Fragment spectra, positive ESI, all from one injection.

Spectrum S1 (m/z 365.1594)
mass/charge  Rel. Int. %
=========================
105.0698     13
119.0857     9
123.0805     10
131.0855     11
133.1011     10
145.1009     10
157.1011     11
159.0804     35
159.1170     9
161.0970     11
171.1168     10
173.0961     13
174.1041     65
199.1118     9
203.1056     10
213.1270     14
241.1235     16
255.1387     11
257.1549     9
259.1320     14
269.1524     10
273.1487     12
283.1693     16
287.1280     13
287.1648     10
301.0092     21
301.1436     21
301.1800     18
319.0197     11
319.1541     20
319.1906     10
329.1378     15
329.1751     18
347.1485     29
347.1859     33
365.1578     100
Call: C19H25O7+; most likely C19H24O7 as [M+H]+. No structure assigned. It comes off at 6.4 min.
Annotated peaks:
- 105.0698 C8H9+
- 119.0857 C9H11+
- 123.0805 C8H11O+
- 131.0855 C10H11+
- 133.1011 C10H13+
- 145.1009 C11H13+
- 157.1011 C12H13+
- 159.0804 C11H11O+
- 159.1170 C12H15+
- 161.0970 C11H13O+
- 171.1168 C13H15+
- 173.0961 C12H13O+
- 174.1041 C12H14O+•
- 199.1118 C14H15O+
- 213.1270 C15H17O+
- 255.1387 C17H19O2+
- 259.1320 C16H19O3+
- 273.1487 C17H21O3+ (C2H4O4 lost)
- 287.1280 C17H19O4+ (C2H6O3 lost)
- 287.1648 C18H23O3+ (CH2O4 lost)
- 301.1436 C18H21O4+ (CH2O2 + H2O lost)
- 319.1541 C18H23O5+ (CH2O2 lost)
- 329.1378 C19H21O5+ (2 H2O lost)
- 347.1485 C19H23O6+ (H2O lost)
- 365.1578 C19H25O7+ (precursor)

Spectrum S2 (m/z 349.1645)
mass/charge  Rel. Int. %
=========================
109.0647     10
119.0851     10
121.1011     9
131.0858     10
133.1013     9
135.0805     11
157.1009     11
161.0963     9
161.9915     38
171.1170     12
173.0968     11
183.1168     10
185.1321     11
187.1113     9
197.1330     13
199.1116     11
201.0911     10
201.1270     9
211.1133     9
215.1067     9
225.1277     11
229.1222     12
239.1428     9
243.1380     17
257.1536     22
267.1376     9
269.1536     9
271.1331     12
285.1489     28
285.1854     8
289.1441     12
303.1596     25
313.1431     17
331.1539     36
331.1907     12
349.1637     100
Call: C19H25O6+; most likely C19H24O6 as [M+H]+. No structure assigned. It comes off at 6.4 min.
Annotated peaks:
- 109.0647 C7H9O+
- 119.0851 C9H11+
- 121.1011 C9H13+
- 131.0858 C10H11+
- 133.1013 C10H13+
- 135.0805 C9H11O+
- 157.1009 C12H13+
- 161.0963 C11H13O+
- 171.1170 C13H15+
- 173.0968 C12H13O+
- 183.1168 C14H15+
- 185.1321 C14H17+
- 187.1113 C13H15O+
- 197.1330 C15H17+
- 199.1116 C14H15O+
- 201.0911 C13H13O2+
- 201.1270 C14H17O+
- 215.1067 C14H15O2+
- 225.1277 C16H17O+
- 229.1222 C15H17O2+
- 239.1428 C17H19O+
- 243.1380 C16H19O2+
- 257.1536 C17H21O2+ (C2H4O4 lost)
- 267.1376 C18H19O2+ (CH6O4 lost)
- 269.1536 C18H21O2+ (CH4O4 lost)
- 271.1331 C17H19O3+ (C2H6O3 lost)
- 285.1489 C18H21O3+ (CH2O2 + H2O lost)
- 289.1441 C17H21O4+ (C2H4O2 lost)
- 303.1596 C18H23O4+ (CH2O2 lost)
- 313.1431 C19H21O4+ (2 H2O lost)
- 331.1539 C19H23O5+ (H2O lost)
- 349.1637 C19H25O6+ (precursor)

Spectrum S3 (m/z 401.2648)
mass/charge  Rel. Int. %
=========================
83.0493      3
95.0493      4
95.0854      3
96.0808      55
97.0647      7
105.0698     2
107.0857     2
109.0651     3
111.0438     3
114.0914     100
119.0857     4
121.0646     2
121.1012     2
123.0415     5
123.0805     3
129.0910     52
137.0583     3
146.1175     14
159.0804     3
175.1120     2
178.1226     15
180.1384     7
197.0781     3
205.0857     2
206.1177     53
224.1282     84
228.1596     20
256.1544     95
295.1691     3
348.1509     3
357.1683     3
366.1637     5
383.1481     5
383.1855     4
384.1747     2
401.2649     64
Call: [M+H]+ of C20H36N2O6; best candidate, uncertain: COC(=O)CCCCCNC(=O)CCCCC(=O)NCCCCCC(=O)OC. Class: Fatty Acyls. It comes off at 6.6 min.
Possible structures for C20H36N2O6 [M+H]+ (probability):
- COC(=O)CCCCCNC(=O)CCCCC(=O)NCCCCCC(=O)OC: 0.62
- something else: 0.38
Annotated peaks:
- 95.0493 C6H7O+
- 96.0808 C6H10N+
- 97.0647 C6H9O+
- 114.0914 C6H12NO+
- 129.0910 C7H13O2+
- 146.1175 C7H16NO2+
- 178.1226 C11H16NO+
- 180.1384 C11H18NO+
- 206.1177 C12H16NO2+
- 224.1282 C12H18NO3+
- 228.1596 C12H22NO3+
- 256.1544 C13H22NO4+
- 401.2649 C20H37N2O6+ (precursor)

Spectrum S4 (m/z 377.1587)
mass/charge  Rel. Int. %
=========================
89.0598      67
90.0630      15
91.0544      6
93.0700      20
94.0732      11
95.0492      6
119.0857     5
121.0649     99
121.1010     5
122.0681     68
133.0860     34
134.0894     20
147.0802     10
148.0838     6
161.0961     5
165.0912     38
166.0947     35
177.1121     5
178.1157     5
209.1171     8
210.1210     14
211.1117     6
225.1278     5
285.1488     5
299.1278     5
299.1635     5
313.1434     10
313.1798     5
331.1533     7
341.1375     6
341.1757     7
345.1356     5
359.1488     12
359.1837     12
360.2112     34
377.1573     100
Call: Tentative composition C20H25O7+. This scan alone may not settle the call. It comes off at 6.6 min.
Annotated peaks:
- 89.0598 C4H9O2+
- 91.0544 C7H7+
- 93.0700 C7H9+
- 95.0492 C6H7O+
- 119.0857 C9H11+
- 121.0649 C8H9O+
- 121.1010 C9H13+
- 133.0860 C6H13O3+
- 147.0802 C10H11O+
- 161.0961 C11H13O+
- 165.0912 C10H13O2+
- 177.1121 C8H17O4+
- 209.1171 C12H17O3+
- 211.1117 C15H15O+
- 225.1278 C16H17O+
- 285.1488 C18H21O3+ (C2H4O4 lost)
- 299.1278 C18H19O4+ (C2H6O3 lost)
- 299.1635 C19H23O3+ (CH2O4 lost)
- 313.1434 C19H21O4+ (CH2O2 + H2O lost)
- 331.1533 C19H23O5+ (CH2O2 lost)
- 341.1375 C20H21O5+ (2 H2O lost)
- 359.1488 C20H23O6+ (H2O lost)
- 377.1573 C20H25O7+ (precursor)

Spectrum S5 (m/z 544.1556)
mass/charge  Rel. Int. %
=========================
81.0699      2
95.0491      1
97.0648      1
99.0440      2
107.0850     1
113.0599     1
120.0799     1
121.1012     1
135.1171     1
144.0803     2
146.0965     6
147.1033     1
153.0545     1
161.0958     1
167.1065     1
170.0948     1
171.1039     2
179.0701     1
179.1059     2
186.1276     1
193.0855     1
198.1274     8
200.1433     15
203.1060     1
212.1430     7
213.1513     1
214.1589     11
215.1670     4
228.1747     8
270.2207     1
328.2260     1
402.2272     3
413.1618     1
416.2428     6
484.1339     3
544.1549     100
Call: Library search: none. No formula scored well. Precursor loses C2H4O2 to 484.1339. By mass alone: 161.0958 C11H13O+, 153.0545 C8H9O3+, 146.0965 C10H12N+, 144.0803 C10H10N+, 135.1171 C10H15+, 121.1012 C9H13+, 113.0599 C6H9O2+, 99.0440 C5H7O2+, 97.0648 C6H9O+, 95.0491 C6H7O+, 81.0699 C6H9+. It comes off at 6.6 min.

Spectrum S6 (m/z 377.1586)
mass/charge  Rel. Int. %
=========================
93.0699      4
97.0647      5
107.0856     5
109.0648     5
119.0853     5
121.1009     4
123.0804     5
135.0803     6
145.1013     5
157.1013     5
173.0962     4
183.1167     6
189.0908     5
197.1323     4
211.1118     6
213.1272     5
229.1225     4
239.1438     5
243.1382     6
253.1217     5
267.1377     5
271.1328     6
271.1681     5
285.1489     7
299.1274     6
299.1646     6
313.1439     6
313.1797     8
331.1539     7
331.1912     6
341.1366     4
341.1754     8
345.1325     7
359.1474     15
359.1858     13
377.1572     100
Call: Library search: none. No formula scored well. Precursor loses H2O to 359.1474, CH4O to 345.1325, 2 H2O to 341.1366, CH2O2 to 331.1539. By mass alone: 157.1013 C12H13+, 145.1013 C11H13+, 135.0803 C9H11O+, 123.0804 C8H11O+, 121.1009 C9H13+, 119.0853 C9H11+, 109.0648 C7H9O+, 107.0856 C8H11+, 97.0647 C6H9O+, 93.0699 C7H9+. It comes off at 6.7 min.

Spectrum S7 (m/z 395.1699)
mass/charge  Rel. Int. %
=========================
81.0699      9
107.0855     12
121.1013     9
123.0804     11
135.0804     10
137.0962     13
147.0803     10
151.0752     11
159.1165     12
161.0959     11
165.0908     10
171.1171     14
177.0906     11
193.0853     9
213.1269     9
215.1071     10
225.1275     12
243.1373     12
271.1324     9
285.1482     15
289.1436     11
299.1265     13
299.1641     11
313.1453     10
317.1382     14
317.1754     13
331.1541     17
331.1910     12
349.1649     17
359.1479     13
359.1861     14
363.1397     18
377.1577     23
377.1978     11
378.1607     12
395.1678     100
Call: C20H27O8+; most likely C20H26O8 as [M+H]+. No structure assigned. It comes off at 6.7 min.
Annotated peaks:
- 81.0699 C6H9+
- 107.0855 C8H11+
- 121.1013 C9H13+
- 123.0804 C8H11O+
- 135.0804 C9H11O+
- 137.0962 C9H13O+
- 147.0803 C10H11O+
- 151.0752 C9H11O2+
- 159.1165 C12H15+
- 161.0959 C11H13O+
- 165.0908 C10H13O2+
- 171.1171 C13H15+
- 177.0906 C11H13O2+
- 193.0853 C11H13O3+
- 213.1269 C15H17O+
- 215.1071 C14H15O2+
- 225.1275 C16H17O+
- 243.1373 C16H19O2+
- 271.1324 C17H19O3+
- 285.1482 C18H21O3+
- 289.1436 C17H21O4+
- 299.1641 C19H23O3+ (CH4O5 lost)
- 317.1382 C18H21O5+ (C2H6O3 lost)
- 317.1754 C19H25O4+ (CH2O4 lost)
- 331.1541 C19H23O5+ (CH2O2 + H2O lost)
- 349.1649 C19H25O6+ (CH2O2 lost)
- 359.1479 C20H23O6+ (2 H2O lost)
- 395.1678 C20H27O8+ (precursor)

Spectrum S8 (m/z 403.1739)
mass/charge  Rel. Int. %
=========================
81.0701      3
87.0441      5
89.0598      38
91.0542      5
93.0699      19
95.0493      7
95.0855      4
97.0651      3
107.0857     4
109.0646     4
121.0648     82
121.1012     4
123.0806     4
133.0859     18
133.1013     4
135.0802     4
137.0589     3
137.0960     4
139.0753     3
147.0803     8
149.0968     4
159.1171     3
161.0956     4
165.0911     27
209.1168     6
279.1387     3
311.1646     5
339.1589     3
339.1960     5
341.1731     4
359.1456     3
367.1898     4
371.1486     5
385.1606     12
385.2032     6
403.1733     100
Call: Tentative composition C22H27O7+. This scan alone may not settle the call. It comes off at 6.8 min.
Annotated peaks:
- 81.0701 C6H9+
- 87.0441 C4H7O2+
- 89.0598 C4H9O2+
- 91.0542 C7H7+
- 93.0699 C7H9+
- 95.0493 C6H7O+
- 95.0855 C7H11+
- 107.0857 C8H11+
- 109.0646 C7H9O+
- 121.0648 C8H9O+
- 121.1012 C9H13+
- 123.0806 C8H11O+
- 133.0859 C6H13O3+
- 133.1013 C10H13+
- 135.0802 C9H11O+
- 137.0960 C9H13O+
- 139.0753 C8H11O2+
- 147.0803 C10H11O+
- 149.0968 C10H13O+
- 159.1171 C12H15+
- 161.0956 C11H13O+
- 165.0911 C10H13O2+
- 209.1168 C12H17O3+
- 311.1646 C20H23O3+ (C2H4O4 lost)
- 339.1589 C21H23O4+ (CH2O2 + H2O lost)
- 371.1486 C21H23O6+ (CH4O lost)
- 403.1733 C22H27O7+ (precursor)

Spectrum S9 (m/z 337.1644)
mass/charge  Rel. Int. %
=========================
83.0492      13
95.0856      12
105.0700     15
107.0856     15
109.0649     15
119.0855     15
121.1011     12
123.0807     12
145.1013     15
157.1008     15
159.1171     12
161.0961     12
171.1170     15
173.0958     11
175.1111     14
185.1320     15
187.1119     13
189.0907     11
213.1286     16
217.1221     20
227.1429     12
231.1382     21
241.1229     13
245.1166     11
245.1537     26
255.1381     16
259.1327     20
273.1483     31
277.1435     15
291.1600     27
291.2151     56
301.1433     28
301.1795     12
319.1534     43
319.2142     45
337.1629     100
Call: C18H25O6+; most likely C18H24O6 as [M+H]+. No structure assigned. It comes off at 6.8 min.
Annotated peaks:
- 83.0492 C5H7O+
- 95.0856 C7H11+
- 105.0700 C8H9+
- 107.0856 C8H11+
- 109.0649 C7H9O+
- 119.0855 C9H11+
- 121.1011 C9H13+
- 123.0807 C8H11O+
- 145.1013 C11H13+
- 157.1008 C12H13+
- 159.1171 C12H15+
- 161.0961 C11H13O+
- 171.1170 C13H15+
- 173.0958 C12H13O+
- 175.1111 C12H15O+
- 185.1320 C14H17+
- 187.1119 C13H15O+
- 189.0907 C12H13O2+
- 217.1221 C14H17O2+
- 227.1429 C16H19O+
- 231.1382 C15H19O2+
- 241.1229 C16H17O2+ (C2H8O4 lost)
- 245.1166 C15H17O3+ (C3H8O3 lost)
- 245.1537 C16H21O2+ (C2H4O4 lost)
- 255.1381 C17H19O2+ (CH6O4 lost)
- 259.1327 C16H19O3+ (C2H6O3 lost)
- 273.1483 C17H21O3+ (CH2O2 + H2O lost)
- 277.1435 C16H21O4+ (C2H4O2 lost)
- 291.1600 C17H23O4+ (CH2O2 lost)
- 301.1433 C18H21O4+ (2 H2O lost)
- 319.1534 C18H23O5+ (H2O lost)
- 337.1629 C18H25O6+ (precursor)

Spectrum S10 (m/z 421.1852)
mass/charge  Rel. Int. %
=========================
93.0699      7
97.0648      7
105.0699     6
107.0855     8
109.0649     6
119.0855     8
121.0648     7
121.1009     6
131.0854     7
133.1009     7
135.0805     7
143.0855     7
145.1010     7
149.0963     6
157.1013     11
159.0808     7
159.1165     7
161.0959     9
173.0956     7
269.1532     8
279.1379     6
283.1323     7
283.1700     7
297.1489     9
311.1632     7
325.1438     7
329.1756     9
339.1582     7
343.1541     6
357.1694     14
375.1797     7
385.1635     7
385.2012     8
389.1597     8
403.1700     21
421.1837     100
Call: Tentative composition C22H29O8+. It comes off at 6.8 min.
Annotated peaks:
- 93.0699 C7H9+
- 97.0648 C6H9O+
- 105.0699 C8H9+
- 107.0855 C8H11+
- 109.0649 C7H9O+
- 119.0855 C9H11+
- 121.0648 C8H9O+
- 121.1009 C9H13+
- 131.0854 C10H11+
- 133.1009 C10H13+
- 135.0805 C9H11O+
- 143.0855 C11H11+
- 145.1010 C11H13+
- 149.0963 C10H13O+
- 157.1013 C12H13+
- 159.0808 C11H11O+
- 159.1165 C12H15+
- 161.0959 C11H13O+
- 173.0956 C12H13O+
- 269.1532 C18H21O2+
- 279.1379 C19H19O2+
- 283.1323 C18H19O3+
- 283.1700 C19H23O2+
- 297.1489 C19H21O3+
- 325.1438 C20H21O4+ (C2H8O4 lost)
- 329.1756 C20H25O4+ (C2H4O4 lost)
- 339.1582 C21H23O4+ (CH6O4 lost)
- 343.1541 C20H23O5+ (C2H6O3 lost)
- 357.1694 C21H25O5+ (CH2O2 + H2O lost)
- 375.1797 C21H27O6+ (CH2O2 lost)
- 385.1635 C22H25O6+ (2 H2O lost)
- 389.1597 C21H25O7+ (CH4O lost)
- 421.1837 C22H29O8+ (precursor)

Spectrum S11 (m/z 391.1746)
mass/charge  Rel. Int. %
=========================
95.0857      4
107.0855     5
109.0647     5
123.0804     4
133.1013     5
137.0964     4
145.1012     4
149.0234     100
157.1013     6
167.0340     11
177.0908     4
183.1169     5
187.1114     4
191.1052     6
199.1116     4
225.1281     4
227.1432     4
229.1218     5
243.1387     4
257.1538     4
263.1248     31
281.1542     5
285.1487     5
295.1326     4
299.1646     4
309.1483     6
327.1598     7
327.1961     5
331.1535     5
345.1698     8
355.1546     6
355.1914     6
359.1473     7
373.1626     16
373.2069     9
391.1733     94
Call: C21H27O7+; most likely C21H26O7 as [M+H]+. No structure assigned. It comes off at 6.9 min.
Annotated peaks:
- 107.0855 C8H11+
- 109.0647 C7H9O+
- 123.0804 C8H11O+
- 133.1013 C10H13+
- 137.0964 C9H13O+
- 145.1012 C11H13+
- 149.0234 C8H5O3+
- 157.1013 C12H13+
- 167.0340 C8H7O4+
- 183.1169 C14H15+
- 187.1114 C13H15O+
- 227.1432 C16H19O+
- 229.1218 C15H17O2+
- 243.1387 C16H19O2+
- 257.1538 C17H21O2+
- 281.1542 C19H21O2+
- 285.1487 C18H21O3+
- 299.1646 C19H23O3+ (C2H4O4 lost)
- 309.1483 C20H21O3+ (CH6O4 lost)
- 327.1598 C20H23O4+ (CH2O2 + H2O lost)
- 331.1535 C19H23O5+ (C2H4O2 lost)
- 345.1698 C20H25O5+ (CH2O2 lost)
- 355.1546 C21H23O5+ (2 H2O lost)
- 391.1733 C21H27O7+ (precursor)

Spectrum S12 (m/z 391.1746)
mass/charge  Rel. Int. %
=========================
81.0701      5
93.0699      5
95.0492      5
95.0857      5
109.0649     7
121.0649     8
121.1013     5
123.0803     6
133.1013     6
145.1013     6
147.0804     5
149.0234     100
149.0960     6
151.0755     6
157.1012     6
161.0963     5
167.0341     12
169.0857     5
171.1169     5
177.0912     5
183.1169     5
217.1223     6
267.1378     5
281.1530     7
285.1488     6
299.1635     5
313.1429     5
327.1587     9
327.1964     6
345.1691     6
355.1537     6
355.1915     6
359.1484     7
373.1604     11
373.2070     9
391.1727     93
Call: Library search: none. Ranked ion formulas (unconfirmed): C21H27O7+, score 0.90. If right, neutral C21H26O7, [M+H]+. If C21H27O7+: peaks explained: 359.1484 C20H23O6+, 355.1537 C21H23O5+, 345.1691 C20H25O5+, 327.1587 C20H23O4+, 313.1429 C19H21O4+, 299.1635 C19H23O3+, 285.1488 C18H21O3+, 281.1530 C19H21O2+, 267.1378 C18H19O2+, 217.1223 C14H17O2+, 183.1169 C14H15+, 177.0912 C11H13O2+, 171.1169 C13H15+, 169.0857 C9H13O3+, 167.0341 C8H7O4+, 161.0963 C11H13O+, 157.1012 C12H13+, 151.0755 C9H11O2+, 149.0960 C10H13O+, 149.0234 C8H5O3+, 147.0804 C10H11O+, 145.1013 C11H13+, 133.1013 C10H13+, 123.0803 C8H11O+, 121.1013 C9H13+, 121.0649 C8H9O+, 109.0649 C7H9O+, 95.0857 C7H11+, 95.0492 C6H7O+, 93.0699 C7H9+, 81.0701 C6H9+. It comes off at 7.0 min.

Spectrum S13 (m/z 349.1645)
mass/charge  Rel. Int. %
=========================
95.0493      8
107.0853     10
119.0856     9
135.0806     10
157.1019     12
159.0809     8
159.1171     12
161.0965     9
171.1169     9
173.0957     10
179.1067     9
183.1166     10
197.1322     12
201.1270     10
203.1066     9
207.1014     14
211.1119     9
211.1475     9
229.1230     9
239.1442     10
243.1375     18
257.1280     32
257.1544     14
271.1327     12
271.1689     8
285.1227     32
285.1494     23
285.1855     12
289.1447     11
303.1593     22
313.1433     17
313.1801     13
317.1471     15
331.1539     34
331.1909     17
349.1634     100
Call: C19H25O6+; most likely C19H24O6 as [M+H]+. No structure assigned. It comes off at 7.0 min.
Annotated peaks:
- 95.0493 C6H7O+
- 107.0853 C8H11+
- 119.0856 C9H11+
- 135.0806 C9H11O+
- 157.1019 C12H13+
- 159.0809 C11H11O+
- 159.1171 C12H15+
- 161.0965 C11H13O+
- 171.1169 C13H15+
- 173.0957 C12H13O+
- 179.1067 C11H15O2+
- 183.1166 C14H15+
- 197.1322 C15H17+
- 201.1270 C14H17O+
- 203.1066 C13H15O2+
- 207.1014 C12H15O3+
- 211.1119 C15H15O+
- 211.1475 C16H19+
- 229.1230 C15H17O2+
- 243.1375 C16H19O2+
- 257.1544 C17H21O2+ (C2H4O4 lost)
- 271.1327 C17H19O3+ (C2H6O3 lost)
- 271.1689 C18H23O2+ (CH2O4 lost)
- 285.1494 C18H21O3+ (CH2O2 + H2O lost)
- 303.1593 C18H23O4+ (CH2O2 lost)
- 313.1433 C19H21O4+ (2 H2O lost)
- 331.1539 C19H23O5+ (H2O lost)
- 349.1634 C19H25O6+ (precursor)

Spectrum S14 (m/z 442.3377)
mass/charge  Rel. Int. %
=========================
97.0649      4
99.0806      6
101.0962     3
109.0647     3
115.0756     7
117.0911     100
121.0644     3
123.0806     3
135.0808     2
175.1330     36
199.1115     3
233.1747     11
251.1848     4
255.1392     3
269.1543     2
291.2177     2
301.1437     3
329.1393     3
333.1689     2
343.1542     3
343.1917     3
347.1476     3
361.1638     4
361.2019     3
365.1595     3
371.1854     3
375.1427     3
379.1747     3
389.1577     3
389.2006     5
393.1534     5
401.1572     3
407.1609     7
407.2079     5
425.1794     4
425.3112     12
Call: [M+NH4]+ of C21H44O8, probably PPG (7), CC(O)COC(C)COC(C)COC(C)COC(C)COC(C)COC(C)CO. Class: Organooxygen compounds. It comes off at 7.0 min.
Possible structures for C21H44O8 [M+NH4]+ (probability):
- PPG (7), CC(O)COC(C)COC(C)COC(C)COC(C)COC(C)COC(C)CO: 0.72
- CC(O)COCC(C)OCC(C)OCC(C)OCC(C)OCC(C)OCC(C)O: 0.04
- something else: 0.24
Annotated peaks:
- 97.0649 C6H9O+
- 99.0806 C6H11O+
- 115.0756 C6H11O2+
- 117.0911 C6H13O2+
- 175.1330 C9H19O3+
- 233.1747 C12H25O4+
- 251.1848 C12H27O5+
- 425.3112 C21H45O8+ (NH3 lost)

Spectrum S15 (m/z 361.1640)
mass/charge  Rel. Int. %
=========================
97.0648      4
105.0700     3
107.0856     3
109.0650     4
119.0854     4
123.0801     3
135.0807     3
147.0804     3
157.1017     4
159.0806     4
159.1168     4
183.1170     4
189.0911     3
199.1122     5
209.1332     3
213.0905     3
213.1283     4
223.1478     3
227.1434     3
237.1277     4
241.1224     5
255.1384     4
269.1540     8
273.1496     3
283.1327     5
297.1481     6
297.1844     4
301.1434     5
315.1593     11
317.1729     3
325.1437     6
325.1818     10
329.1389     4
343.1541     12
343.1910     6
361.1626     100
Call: C20H25O6+; most likely C20H24O6 as [M+H]+. No structure assigned. It comes off at 7.0 min.
Annotated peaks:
- 97.0648 C6H9O+
- 105.0700 C8H9+
- 107.0856 C8H11+
- 109.0650 C7H9O+
- 119.0854 C9H11+
- 123.0801 C8H11O+
- 135.0807 C9H11O+
- 147.0804 C10H11O+
- 157.1017 C12H13+
- 159.0806 C11H11O+
- 159.1168 C12H15+
- 183.1170 C14H15+
- 189.0911 C12H13O2+
- 199.1122 C14H15O+
- 209.1332 C16H17+
- 213.0905 C14H13O2+
- 213.1283 C15H17O+
- 223.1478 C17H19+
- 227.1434 C16H19O+
- 237.1277 C17H17O+
- 241.1224 C16H17O2+
- 255.1384 C17H19O2+
- 269.1540 C18H21O2+ (C2H4O4 lost)
- 283.1327 C18H19O3+ (C2H6O3 lost)
- 297.1481 C19H21O3+ (CH2O2 + H2O lost)
- 301.1434 C18H21O4+ (C2H4O2 lost)
- 315.1593 C19H23O4+ (CH2O2 lost)
- 325.1437 C20H21O4+ (2 H2O lost)
- 329.1389 C19H21O5+ (CH4O lost)
- 343.1541 C20H23O5+ (H2O lost)
- 361.1626 C20H25O6+ (precursor)

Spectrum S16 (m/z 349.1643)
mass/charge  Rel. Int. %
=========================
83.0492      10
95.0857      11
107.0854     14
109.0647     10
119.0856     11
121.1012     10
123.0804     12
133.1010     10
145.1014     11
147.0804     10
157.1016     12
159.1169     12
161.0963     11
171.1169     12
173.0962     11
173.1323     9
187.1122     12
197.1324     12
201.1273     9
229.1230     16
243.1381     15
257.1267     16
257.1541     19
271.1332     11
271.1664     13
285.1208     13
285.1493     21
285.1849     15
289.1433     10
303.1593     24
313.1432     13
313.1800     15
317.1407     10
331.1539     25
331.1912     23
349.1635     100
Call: C19H25O6+; most likely C19H24O6 as [M+H]+. No structure assigned. It comes off at 7.1 min.
Annotated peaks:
- 83.0492 C5H7O+
- 95.0857 C7H11+
- 107.0854 C8H11+
- 109.0647 C7H9O+
- 119.0856 C9H11+
- 121.1012 C9H13+
- 123.0804 C8H11O+
- 133.1010 C10H13+
- 145.1014 C11H13+
- 147.0804 C10H11O+
- 157.1016 C12H13+
- 159.1169 C12H15+
- 161.0963 C11H13O+
- 171.1169 C13H15+
- 173.0962 C12H13O+
- 173.1323 C13H17+
- 187.1122 C13H15O+
- 197.1324 C15H17+
- 201.1273 C14H17O+
- 229.1230 C15H17O2+
- 243.1381 C16H19O2+
- 257.1541 C17H21O2+ (C2H4O4 lost)
- 271.1332 C17H19O3+ (C2H6O3 lost)
- 285.1493 C18H21O3+ (CH2O2 + H2O lost)
- 289.1433 C17H21O4+ (C2H4O2 lost)
- 303.1593 C18H23O4+ (CH2O2 lost)
- 313.1432 C19H21O4+ (2 H2O lost)
- 331.1539 C19H23O5+ (H2O lost)
- 349.1635 C19H25O6+ (precursor)

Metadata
Source given for the study: environmental samples
Instrument: Q Exactive
Preparation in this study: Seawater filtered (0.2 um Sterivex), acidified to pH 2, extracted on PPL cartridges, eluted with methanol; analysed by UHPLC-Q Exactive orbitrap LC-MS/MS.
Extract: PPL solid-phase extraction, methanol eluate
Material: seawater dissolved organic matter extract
Setting: dark incubation experiment
Title: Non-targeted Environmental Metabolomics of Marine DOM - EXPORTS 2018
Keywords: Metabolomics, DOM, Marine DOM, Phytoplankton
